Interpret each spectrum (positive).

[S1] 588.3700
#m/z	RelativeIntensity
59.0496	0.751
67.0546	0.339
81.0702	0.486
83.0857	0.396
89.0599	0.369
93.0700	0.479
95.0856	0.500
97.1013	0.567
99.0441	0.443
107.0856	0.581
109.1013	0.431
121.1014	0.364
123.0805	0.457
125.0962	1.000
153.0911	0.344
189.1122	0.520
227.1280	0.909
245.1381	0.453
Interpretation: C30H54NO10+; most likely C30H50O10 as [M+NH4]+. No structure assigned. Retention time: 3.8 min.

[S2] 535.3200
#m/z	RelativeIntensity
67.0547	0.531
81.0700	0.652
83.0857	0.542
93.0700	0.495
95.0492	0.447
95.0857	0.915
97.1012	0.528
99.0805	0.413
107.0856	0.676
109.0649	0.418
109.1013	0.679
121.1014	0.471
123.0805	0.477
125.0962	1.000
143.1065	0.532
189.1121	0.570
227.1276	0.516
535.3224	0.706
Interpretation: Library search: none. Ranked ion formulas (unconfirmed): C30H48O6P+ (score 0.34, explains 100%). Fragments with one fitting formula: 109.1013 C8H13+, 107.0856 C8H11+, 97.1012 C7H13+, 95.0857 C7H11+, 93.0700 C7H9+, 83.0857 C6H11+, 81.0700 C6H9+, 67.0547 C5H7+. Retention time: 3.7 min.

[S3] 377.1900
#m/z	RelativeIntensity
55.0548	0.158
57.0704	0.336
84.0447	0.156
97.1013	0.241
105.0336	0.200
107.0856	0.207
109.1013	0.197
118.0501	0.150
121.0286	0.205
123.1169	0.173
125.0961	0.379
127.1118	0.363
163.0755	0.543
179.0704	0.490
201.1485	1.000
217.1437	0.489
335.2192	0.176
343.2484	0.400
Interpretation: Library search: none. No formula scored well. Fragments with one fitting formula: 123.1169 C9H15+, 118.0501 C4H8NO3+, 109.1013 C8H13+, 107.0856 C8H11+, 97.1013 C7H13+, 84.0447 C4H6NO+, 57.0704 C4H9+, 55.0548 C4H7+. Possible markers: 84.0447 (glutamate or glutamine fragment). Retention time: 3.8 min.

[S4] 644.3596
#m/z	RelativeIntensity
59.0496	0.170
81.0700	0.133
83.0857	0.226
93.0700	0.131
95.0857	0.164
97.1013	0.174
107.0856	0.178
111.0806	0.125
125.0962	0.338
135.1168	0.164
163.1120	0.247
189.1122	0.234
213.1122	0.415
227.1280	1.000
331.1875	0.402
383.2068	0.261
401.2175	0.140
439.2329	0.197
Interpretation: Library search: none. No formula scored well. Fragments with one fitting formula: 135.1168 C10H15+, 107.0856 C8H11+, 97.1013 C7H13+, 95.0857 C7H11+, 93.0700 C7H9+, 83.0857 C6H11+, 81.0700 C6H9+, 59.0496 C3H7O+. Retention time: 3.8 min.

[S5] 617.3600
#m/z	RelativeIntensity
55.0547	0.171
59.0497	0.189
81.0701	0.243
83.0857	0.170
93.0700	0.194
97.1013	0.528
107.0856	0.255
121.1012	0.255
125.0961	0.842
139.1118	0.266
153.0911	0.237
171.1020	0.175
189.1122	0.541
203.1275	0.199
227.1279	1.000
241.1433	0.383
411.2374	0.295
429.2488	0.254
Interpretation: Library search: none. No formula scored well. Fragments with one fitting formula: 107.0856 C8H11+, 97.1013 C7H13+, 93.0700 C7H9+, 83.0857 C6H11+, 81.0701 C6H9+, 59.0497 C3H7O+, 55.0547 C4H7+. Retention time: 3.8 min.

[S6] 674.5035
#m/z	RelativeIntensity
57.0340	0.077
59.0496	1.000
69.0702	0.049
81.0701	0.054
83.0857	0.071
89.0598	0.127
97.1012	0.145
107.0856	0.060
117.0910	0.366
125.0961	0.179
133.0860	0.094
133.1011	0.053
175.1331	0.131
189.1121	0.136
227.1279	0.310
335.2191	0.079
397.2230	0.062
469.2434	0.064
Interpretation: [M+NH4]+ of C33H68O12, probably PPG (11), CC(O)COC(C)COC(C)COC(C)COC(C)COC(C)COC(C)COC(C)COC(C)COC(C)COC(C)CO. Likely class: Organooxygen compounds. A better scan would help confirm this. Retention time: 3.7 min.
Ranked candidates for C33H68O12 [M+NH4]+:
  0.81 PPG (11), CC(O)COC(C)COC(C)COC(C)COC(C)COC(C)COC(C)COC(C)COC(C)COC(C)COC(C)CO
  0.19 not listed

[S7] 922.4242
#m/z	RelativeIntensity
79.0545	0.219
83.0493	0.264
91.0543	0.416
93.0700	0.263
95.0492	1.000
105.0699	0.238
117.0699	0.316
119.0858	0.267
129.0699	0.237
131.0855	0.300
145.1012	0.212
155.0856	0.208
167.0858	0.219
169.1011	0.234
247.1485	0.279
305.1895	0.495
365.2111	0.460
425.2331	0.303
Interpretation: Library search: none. No formula scored well. Fragments with one fitting formula: 169.1011 C13H13+, 131.0855 C10H11+, 129.0699 C10H9+, 119.0858 C9H11+, 117.0699 C9H9+, 105.0699 C8H9+, 93.0700 C7H9+, 91.0543 C7H7+. Possible markers: 91.0543 (benzyl or tropylium). Retention time: 3.7 min.

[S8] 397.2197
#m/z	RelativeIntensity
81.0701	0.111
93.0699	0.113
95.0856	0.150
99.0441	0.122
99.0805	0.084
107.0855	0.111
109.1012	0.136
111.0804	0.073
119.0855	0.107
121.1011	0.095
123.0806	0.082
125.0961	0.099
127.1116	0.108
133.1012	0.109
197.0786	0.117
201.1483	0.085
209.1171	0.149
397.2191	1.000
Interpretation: Best ion formula, uncertain: C19H34NaO7+. This spectrum alone may not be enough to confirm it. Retention time: 3.7 min.

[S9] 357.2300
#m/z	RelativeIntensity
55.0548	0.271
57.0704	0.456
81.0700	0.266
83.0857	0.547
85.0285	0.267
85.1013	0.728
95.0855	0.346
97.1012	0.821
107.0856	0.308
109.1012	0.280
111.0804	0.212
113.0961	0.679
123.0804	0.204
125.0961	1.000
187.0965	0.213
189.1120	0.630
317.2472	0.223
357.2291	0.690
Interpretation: Best ion formula, uncertain: C19H33O6+. This spectrum alone may not be enough to confirm it. Retention time: 3.7 min.

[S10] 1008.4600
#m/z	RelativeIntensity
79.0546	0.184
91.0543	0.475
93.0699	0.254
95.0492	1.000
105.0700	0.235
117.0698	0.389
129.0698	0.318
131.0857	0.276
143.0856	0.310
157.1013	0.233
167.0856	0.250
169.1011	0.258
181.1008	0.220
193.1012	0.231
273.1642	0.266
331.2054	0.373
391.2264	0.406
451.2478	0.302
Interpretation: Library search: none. No formula scored well. Fragments with one fitting formula: 169.1011 C13H13+, 143.0856 C11H11+, 131.0857 C10H11+, 129.0698 C10H9+, 117.0698 C9H9+, 105.0700 C8H9+, 93.0699 C7H9+, 91.0543 C7H7+. Possible markers: 91.0543 (benzyl or tropylium). Retention time: 3.8 min.

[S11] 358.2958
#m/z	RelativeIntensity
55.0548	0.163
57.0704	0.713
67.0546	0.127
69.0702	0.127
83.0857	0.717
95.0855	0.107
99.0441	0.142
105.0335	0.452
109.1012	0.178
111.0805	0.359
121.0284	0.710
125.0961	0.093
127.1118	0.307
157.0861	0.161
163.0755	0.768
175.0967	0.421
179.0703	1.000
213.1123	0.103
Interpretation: Best ion formula, uncertain: C20H40NO4+. A better scan would help confirm this. Retention time: 3.7 min.

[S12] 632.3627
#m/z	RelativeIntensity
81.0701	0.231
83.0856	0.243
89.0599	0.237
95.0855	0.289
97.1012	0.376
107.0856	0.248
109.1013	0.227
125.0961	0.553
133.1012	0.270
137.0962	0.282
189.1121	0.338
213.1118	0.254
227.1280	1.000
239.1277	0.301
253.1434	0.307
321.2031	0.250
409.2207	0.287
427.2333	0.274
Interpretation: Best ion formula, uncertain: C29H55NNaO12+. This ion alone may not settle the call. Retention time: 3.7 min.

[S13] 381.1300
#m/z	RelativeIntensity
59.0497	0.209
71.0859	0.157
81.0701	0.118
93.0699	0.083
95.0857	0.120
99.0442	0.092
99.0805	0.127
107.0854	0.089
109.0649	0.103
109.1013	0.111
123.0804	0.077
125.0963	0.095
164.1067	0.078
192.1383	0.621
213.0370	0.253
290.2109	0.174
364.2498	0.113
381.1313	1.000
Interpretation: Best ion formula, uncertain: C20H22NaO6+. A better scan would help confirm this. Retention time: 3.8 min.

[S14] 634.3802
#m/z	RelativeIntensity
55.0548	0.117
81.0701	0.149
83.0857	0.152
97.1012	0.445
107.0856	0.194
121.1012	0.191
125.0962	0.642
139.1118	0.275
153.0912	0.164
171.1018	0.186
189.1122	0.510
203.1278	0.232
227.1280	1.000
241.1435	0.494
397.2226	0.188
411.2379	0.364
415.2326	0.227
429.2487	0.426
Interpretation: Best ion formula, uncertain: C31H56NO12+. Retention time: 3.8 min.

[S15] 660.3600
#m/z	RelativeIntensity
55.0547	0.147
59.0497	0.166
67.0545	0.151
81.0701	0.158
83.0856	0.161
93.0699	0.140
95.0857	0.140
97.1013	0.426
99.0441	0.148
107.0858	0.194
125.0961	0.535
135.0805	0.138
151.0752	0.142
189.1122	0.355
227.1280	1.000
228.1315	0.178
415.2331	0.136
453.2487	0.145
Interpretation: Best ion formula, uncertain: C32H54NO13+. This spectrum alone may not be enough to confirm it. Retention time: 3.7 min.

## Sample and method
Organism: Homo sapiens
Acquired on: Q Exactive
Extract: ethanol-water (9:1)
Time: day 4
Material: feces
Method: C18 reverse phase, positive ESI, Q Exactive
